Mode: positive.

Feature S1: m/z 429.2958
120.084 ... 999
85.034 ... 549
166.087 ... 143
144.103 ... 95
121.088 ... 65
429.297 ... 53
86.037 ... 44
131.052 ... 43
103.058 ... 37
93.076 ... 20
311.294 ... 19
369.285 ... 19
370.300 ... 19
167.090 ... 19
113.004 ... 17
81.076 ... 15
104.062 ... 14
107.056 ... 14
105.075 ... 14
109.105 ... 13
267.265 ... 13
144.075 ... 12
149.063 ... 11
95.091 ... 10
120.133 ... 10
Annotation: Small ions: 166.087 C9H12NO2+, 144.103 C7H14NO2+. Eluted at 500 s.

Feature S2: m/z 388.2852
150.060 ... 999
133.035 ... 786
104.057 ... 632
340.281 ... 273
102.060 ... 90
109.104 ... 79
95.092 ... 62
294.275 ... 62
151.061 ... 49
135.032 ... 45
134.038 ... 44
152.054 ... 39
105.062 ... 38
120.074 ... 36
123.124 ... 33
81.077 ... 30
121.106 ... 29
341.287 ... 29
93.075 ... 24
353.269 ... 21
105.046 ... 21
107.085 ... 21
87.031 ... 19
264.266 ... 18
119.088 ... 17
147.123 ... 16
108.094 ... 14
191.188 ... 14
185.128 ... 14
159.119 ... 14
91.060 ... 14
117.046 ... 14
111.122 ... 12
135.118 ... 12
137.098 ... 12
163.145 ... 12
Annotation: The ion is C21H42NO3S+. This scan alone may not settle the call. Much of the strong signal is not assigned to this ion. Eluted at 501 s.

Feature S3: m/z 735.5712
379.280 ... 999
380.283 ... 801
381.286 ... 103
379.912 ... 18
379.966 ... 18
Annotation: Best ion formula, uncertain: C42H80NaO8+. This scan alone may not settle the call. Eluted at 502 s.

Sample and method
Organism: Mus musculus
Mass spectrometer: maXis 4G
Preparation in this study: Samples extracted with methanol-water (7:3) with sulfadimethoxine internal standard; reverse phase C18 LC-MS on a maXis qTOF, positive electrospray.
Sample metadata: extract: methanol-water (7:3); material: ileum; treatment: taurocholic acid gavage
Dataset: Bile acids gavage experiment
Keywords: bile acids, mice
